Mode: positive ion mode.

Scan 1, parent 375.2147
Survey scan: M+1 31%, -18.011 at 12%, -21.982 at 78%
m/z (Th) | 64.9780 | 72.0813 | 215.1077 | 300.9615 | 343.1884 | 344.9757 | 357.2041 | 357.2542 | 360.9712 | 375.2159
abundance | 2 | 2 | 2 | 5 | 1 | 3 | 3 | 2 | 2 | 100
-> Neutral losses: H2O to 357.2041, CH4O to 343.1884. By mass alone: 72.0813 C4H10N+. RT 6.1 min. Collision energy 40.

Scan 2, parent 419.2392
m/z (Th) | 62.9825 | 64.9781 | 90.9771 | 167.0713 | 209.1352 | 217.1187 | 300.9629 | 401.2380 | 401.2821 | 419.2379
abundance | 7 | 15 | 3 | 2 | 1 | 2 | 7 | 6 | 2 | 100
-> By mass alone: 167.0713 C9H11O3+. The spectrum may be mixed. RT 6.0 min. Collision energy 40.

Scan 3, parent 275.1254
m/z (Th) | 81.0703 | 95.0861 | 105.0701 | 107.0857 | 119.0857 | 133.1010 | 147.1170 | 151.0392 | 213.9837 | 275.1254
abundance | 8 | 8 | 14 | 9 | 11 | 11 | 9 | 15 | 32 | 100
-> Tentative composition C14H20NaO4+. Another ion of the same compound would help confirm this. Confidence 0.89. The spectrum may be mixed. RT 6.0 min. Collision energy 40.
Assigned peaks: m/z 275.1254 precursor; m/z 151.0392 C8H7O3+; m/z 147.1170 C11H15+; m/z 133.1010 C10H13+; m/z 119.0857 C9H11+; m/z 107.0857 C8H11+; m/z 105.0701 C8H9+; m/z 95.0861 C7H11+; m/z 81.0703 C6H9+

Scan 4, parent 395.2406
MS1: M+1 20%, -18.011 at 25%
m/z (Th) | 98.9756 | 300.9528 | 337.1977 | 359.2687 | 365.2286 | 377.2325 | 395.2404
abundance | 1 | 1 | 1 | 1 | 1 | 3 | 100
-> Tentative composition C20H36NaO6+. RT 6.0 min. Collision energy 40.

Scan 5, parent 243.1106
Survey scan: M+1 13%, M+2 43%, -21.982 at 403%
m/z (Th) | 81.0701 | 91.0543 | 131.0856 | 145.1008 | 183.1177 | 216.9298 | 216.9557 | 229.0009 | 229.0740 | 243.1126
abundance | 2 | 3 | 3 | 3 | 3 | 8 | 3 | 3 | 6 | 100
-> Tentative composition C12H16N2NaO2+. Another ion of the same compound would help confirm this. RT 6.1 min. Collision energy 40.

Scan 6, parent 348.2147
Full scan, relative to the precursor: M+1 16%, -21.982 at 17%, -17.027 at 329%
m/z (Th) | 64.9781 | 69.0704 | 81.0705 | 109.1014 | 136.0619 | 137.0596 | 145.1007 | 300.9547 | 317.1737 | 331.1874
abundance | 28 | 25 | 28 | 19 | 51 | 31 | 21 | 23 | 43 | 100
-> Neutral losses: CH5N to 317.1737. By mass alone: 109.1014 C8H13+, 81.0705 C6H9+, 69.0704 C5H9+. RT 6.0 min. Collision energy 40.

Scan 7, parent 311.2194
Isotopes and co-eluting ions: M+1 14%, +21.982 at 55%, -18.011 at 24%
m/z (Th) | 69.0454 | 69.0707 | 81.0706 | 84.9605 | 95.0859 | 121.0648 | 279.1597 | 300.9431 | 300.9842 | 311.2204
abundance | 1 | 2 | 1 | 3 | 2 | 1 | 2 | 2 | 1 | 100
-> By mass alone: 95.0859 C7H11+, 81.0706 C6H9+, 69.0707 C5H9+, 69.0454 C3H5N2+. RT 6.0 min. Collision energy 40.

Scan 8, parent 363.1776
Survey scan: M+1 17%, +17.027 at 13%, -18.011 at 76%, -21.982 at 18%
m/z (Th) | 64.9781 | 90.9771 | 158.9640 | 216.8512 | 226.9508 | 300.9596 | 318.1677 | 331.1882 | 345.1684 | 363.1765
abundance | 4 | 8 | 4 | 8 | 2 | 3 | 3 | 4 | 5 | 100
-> Neutral losses: H2O to 345.1684. RT 6.0 min. Collision energy 40.

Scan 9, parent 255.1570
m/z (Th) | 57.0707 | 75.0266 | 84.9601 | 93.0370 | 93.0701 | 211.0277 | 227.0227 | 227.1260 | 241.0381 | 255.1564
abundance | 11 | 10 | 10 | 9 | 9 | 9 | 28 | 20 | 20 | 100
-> Ion formula C12H24NaO4+; adduct and structure open. Another ion of the same compound would help confirm this. The spectrum may be mixed. RT 6.0 min. Collision energy 40.

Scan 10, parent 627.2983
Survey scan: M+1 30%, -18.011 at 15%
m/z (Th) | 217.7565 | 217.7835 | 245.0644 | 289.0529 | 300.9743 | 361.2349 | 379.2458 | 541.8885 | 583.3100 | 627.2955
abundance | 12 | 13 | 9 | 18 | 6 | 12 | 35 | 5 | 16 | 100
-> Neutral losses: CO2 to 583.3100. Tentative formulas, best first: C25H48N4O12P+ (55% of fragment height). RT 6.0 min. Collision energy 40.

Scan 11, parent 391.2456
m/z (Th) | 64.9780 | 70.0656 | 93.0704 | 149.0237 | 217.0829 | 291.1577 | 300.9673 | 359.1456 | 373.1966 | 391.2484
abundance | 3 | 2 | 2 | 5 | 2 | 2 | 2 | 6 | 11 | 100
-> By mass alone: 93.0704 C7H9+, 70.0656 C4H8N+. The spectrum may be mixed. RT 6.1 min. Collision energy 40.

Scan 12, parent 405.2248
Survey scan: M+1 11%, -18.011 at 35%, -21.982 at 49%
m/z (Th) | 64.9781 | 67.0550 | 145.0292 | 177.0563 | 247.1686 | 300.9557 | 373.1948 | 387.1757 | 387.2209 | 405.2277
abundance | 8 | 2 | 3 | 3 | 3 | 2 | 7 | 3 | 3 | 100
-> C21H34NaO6+; most likely C21H34O6 as [M+Na]+. No structure assigned. RT 6.0 min. Collision energy 40.

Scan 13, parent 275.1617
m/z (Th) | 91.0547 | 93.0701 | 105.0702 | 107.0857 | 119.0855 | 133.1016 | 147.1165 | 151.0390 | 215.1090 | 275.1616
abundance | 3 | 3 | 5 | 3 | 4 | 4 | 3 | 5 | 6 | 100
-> Tentative composition C15H24NaO3+. Another ion of the same compound would help confirm this. Confidence 0.86. The spectrum may be mixed. RT 6.0 min. Collision energy 40.
Assigned peaks: m/z 275.1616 precursor; m/z 147.1165 C11H15+; m/z 133.1016 C10H13+; m/z 119.0855 C9H11+; m/z 107.0857 C8H11+; m/z 105.0702 C8H9+; m/z 93.0701 C7H9+; m/z 91.0547 C7H7+

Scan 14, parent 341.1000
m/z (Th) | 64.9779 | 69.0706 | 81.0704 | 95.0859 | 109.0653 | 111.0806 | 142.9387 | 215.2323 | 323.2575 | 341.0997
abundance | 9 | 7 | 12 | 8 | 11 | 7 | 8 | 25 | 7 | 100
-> C17H18NaO6+; most likely C17H18O6 as [M+Na]+. No structure assigned. Confidence 0.75. The spectrum may be mixed. RT 6.0 min. Collision energy 40.
Assigned peaks: m/z 341.0997 precursor; m/z 111.0806 C7H11O+; m/z 109.0653 C7H9O+; m/z 95.0859 C7H11+; m/z 81.0704 C6H9+; m/z 69.0706 C5H9+

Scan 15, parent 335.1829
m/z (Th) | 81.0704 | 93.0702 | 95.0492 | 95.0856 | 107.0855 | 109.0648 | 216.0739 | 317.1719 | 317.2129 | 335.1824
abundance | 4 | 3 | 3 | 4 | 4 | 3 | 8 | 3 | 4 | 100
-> Tentative composition C17H28NaO5+. Another ion of the same compound would help confirm this. Confidence 0.78. The spectrum may be mixed. RT 6.0 min. Collision energy 40.
Assigned peaks: m/z 335.1824 precursor; m/z 317.1719 C17H26NaO4+; m/z 109.0648 C7H9O+; m/z 107.0855 C8H11+; m/z 95.0856 C7H11+; m/z 95.0492 C6H7O+; m/z 93.0702 C7H9+; m/z 81.0704 C6H9+

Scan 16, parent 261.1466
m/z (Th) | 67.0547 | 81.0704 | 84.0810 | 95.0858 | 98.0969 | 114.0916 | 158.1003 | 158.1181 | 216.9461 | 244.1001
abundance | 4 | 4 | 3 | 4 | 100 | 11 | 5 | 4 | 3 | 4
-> By mass alone: 114.0916 C6H12NO+, 98.0969 C6H12N+. The spectrum may be mixed. RT 6.0 min. Collision energy 40.

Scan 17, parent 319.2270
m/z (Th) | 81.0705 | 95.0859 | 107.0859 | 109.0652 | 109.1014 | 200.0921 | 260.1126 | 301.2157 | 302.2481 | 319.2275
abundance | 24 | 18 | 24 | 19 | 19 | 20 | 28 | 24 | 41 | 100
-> Ion formula C20H31O3+; adduct and structure open. Confidence 1.00. The spectrum may be mixed. RT 6.0 min. Collision energy 40.
Assigned peaks: m/z 319.2275 precursor; m/z 301.2157 C20H29O2+; m/z 109.1014 C8H13+; m/z 109.0652 C7H9O+; m/z 107.0859 C8H11+; m/z 95.0859 C7H11+; m/z 81.0705 C6H9+

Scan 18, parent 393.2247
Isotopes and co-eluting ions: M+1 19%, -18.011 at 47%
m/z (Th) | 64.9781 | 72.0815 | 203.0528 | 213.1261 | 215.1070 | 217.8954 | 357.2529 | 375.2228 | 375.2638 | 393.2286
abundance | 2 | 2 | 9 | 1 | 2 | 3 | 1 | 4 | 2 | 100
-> By mass alone: 72.0815 C4H10N+. RT 6.1 min. Collision energy 40.

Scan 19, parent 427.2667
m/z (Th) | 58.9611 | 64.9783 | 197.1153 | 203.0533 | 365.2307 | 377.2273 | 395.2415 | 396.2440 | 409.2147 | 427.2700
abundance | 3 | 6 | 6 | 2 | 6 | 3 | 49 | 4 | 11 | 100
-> Tentative composition C21H40NaO7+. Confidence 0.66. The spectrum may be mixed. RT 6.0 min. Collision energy 40.
Assigned peaks: m/z 427.2700 precursor; m/z 395.2415 C20H36NaO6+; m/z 365.2307 C19H34NaO5+; m/z 203.0533 C6H12NaO6+; m/z 197.1153 C9H18NaO3+

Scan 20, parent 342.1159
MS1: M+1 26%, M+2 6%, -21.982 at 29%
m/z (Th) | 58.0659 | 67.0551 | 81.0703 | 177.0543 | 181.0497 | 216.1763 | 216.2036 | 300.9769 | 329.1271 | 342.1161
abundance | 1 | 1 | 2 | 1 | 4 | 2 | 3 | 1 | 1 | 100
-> C13H21NNaO8+; most likely C13H21NO8 as [M+Na]+. No structure assigned. Another ion of the same compound would help confirm this. Confidence 0.84. RT 6.0 min. Collision energy 40.
Assigned peaks: m/z 342.1161 precursor; m/z 181.0497 C9H9O4+; m/z 177.0543 C10H9O3+; m/z 81.0703 C6H9+; m/z 67.0551 C5H7+; m/z 58.0659 C3H8N+

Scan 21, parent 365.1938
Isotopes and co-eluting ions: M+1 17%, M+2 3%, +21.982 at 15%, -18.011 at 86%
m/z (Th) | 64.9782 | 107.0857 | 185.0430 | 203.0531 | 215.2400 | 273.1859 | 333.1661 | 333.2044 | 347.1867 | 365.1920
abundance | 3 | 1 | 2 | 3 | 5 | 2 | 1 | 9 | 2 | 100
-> By mass alone: 107.0857 C8H11+. RT 6.1 min. Collision energy 40.

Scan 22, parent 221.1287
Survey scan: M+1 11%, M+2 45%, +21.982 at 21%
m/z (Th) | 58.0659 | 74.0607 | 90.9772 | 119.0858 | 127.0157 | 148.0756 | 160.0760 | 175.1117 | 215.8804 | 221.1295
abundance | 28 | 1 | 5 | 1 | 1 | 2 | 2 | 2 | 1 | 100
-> Tentatively O=c1cccc2n1CC1CC2CN(CO)C1 (C12H16N2O2, [M+H]+). Confidence 0.50. RT 6.0 min. Collision energy 40.
Chance of each structure for C12H16N2O2 [M+H]+: O=c1cccc2n1CC1CC2CN(CO)C1: 50%; CN1CC2CC(C1)C(O)n1c2cccc1=O: 6%; something else: 44%
Assigned peaks: m/z 221.1295 precursor; m/z 160.0760 C10H10NO+; m/z 148.0756 C9H10NO+; m/z 74.0607 C3H8NO+; m/z 58.0659 C3H8N+

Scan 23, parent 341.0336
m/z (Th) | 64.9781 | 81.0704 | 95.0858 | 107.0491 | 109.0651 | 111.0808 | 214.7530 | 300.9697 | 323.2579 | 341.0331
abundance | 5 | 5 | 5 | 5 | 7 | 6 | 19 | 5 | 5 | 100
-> By mass alone: 111.0808 C7H11O+, 109.0651 C7H9O+, 95.0858 C7H11+, 81.0704 C6H9+. The spectrum may be mixed. RT 6.1 min. Collision energy 40.

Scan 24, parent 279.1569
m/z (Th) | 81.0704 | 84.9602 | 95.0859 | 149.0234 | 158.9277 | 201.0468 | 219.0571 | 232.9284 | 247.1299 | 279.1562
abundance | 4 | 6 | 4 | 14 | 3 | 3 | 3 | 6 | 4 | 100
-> Tentative composition C14H24NaO4+. The spectrum may be mixed. RT 6.0 min. Collision energy 40.

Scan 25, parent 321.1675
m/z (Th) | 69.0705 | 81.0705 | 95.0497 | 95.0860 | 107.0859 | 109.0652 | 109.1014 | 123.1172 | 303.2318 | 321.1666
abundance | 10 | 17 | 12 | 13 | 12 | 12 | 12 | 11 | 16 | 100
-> C16H26NaO5+; most likely C16H26O5 as [M+Na]+. No structure assigned. This scan alone may not settle the call. Confidence 0.89. The spectrum may be mixed. RT 6.1 min. Collision energy 40.
Assigned peaks: m/z 321.1666 precursor; m/z 123.1172 C9H15+; m/z 109.1014 C8H13+; m/z 109.0652 C7H9O+; m/z 107.0859 C8H11+; m/z 95.0860 C7H11+; m/z 95.0497 C6H7O+; m/z 81.0705 C6H9+; m/z 69.0705 C5H9+

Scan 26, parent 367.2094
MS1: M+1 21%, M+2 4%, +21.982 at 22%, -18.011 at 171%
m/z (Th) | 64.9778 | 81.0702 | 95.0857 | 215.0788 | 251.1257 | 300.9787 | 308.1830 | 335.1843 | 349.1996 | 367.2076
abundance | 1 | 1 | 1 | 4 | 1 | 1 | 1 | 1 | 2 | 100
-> Neutral losses: H2O to 349.1996, CH4O to 335.1843. By mass alone: 95.0857 C7H11+, 81.0702 C6H9+. RT 6.1 min. Collision energy 40.

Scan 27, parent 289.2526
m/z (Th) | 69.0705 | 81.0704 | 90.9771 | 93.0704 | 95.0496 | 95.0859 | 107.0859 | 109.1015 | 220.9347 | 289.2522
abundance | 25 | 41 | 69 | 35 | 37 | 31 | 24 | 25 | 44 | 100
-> Ion formula C20H33O+; adduct and structure open. Confidence 1.00. The spectrum may be mixed. RT 6.0 min. Collision energy 40.
Assigned peaks: m/z 289.2522 precursor; m/z 109.1015 C8H13+; m/z 107.0859 C8H11+; m/z 95.0859 C7H11+; m/z 95.0496 C6H7O+; m/z 93.0704 C7H9+; m/z 81.0704 C6H9+; m/z 69.0705 C5H9+

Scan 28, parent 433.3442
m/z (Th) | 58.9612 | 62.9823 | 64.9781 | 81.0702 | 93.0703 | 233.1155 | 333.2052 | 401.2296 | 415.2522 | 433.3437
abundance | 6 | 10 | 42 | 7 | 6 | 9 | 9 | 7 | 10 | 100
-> By mass alone: 93.0703 C7H9+, 81.0702 C6H9+. The spectrum may be mixed. RT 6.0 min. Collision energy 40.

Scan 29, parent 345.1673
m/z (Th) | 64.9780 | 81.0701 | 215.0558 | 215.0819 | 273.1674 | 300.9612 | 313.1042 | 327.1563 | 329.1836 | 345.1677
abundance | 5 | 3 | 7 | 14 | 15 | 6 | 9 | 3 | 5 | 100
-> Tentative composition C18H26NaO5+. This scan alone may not settle the call. The spectrum may be mixed. RT 6.0 min. Collision energy 40.

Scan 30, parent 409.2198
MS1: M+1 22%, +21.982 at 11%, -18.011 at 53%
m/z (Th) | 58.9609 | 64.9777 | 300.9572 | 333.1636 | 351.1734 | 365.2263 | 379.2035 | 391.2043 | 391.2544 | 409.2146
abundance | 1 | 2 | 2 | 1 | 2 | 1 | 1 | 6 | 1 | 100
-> No confident match or formula. RT 6.0 min. Collision energy 40.

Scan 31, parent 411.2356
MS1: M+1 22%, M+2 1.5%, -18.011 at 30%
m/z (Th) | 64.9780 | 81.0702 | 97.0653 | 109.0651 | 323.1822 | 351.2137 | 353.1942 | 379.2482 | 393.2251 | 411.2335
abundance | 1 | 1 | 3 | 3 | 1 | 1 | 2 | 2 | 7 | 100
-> Neutral losses: H2O to 393.2251. Tentative formulas, best first: C20H36NaO7+ (79% of fragment height); C17H35N2O9+ (85% of fragment height). The first would be C20H36O7 as [M+Na]+. Under C20H36NaO7+: fragments: 393.2251 C20H34NaO6+, 353.1942 C17H30NaO6+, 351.2137 C18H32NaO5+, 109.0651 C7H9O+, 97.0653 C6H9O+, 81.0702 C6H9+. RT 6.0 min. Collision energy 40.

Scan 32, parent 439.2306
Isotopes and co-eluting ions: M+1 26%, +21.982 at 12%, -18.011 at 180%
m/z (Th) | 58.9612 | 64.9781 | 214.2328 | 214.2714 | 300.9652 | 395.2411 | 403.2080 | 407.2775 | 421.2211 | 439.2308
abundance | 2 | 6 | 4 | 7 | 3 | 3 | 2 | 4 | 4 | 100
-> Tentative composition C21H36NaO8+. This scan alone may not settle the call. RT 6.0 min. Collision energy 40.

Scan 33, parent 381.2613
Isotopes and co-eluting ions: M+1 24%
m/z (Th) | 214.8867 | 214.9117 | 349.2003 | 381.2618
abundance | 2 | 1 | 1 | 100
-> Tentative composition C20H38NaO5+. This scan alone may not settle the call. RT 6.0 min. Collision energy 40.

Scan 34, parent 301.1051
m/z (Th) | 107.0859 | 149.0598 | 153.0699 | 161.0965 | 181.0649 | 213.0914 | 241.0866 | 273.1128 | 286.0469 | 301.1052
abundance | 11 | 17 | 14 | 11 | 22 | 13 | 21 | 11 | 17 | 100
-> Tentative composition C15H18NaO5+. This scan alone may not settle the call. Confidence 0.81. The spectrum may be mixed. RT 6.0 min. Collision energy 40.
Assigned peaks: m/z 301.1052 precursor; m/z 241.0866 C15H13O3+; m/z 213.0914 C14H13O2+; m/z 181.0649 C13H9O+; m/z 161.0965 C11H13O+; m/z 153.0699 C12H9+; m/z 149.0598 C9H9O2+; m/z 107.0859 C8H11+

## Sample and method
Source: Triticum aestivum
MS platform: Thermo Q Exactive HF-X Orbitrap
Extract: 80% methanol
Material: grain
Strain: Zhengmai 7698
Method: positive polarity, C18
Sample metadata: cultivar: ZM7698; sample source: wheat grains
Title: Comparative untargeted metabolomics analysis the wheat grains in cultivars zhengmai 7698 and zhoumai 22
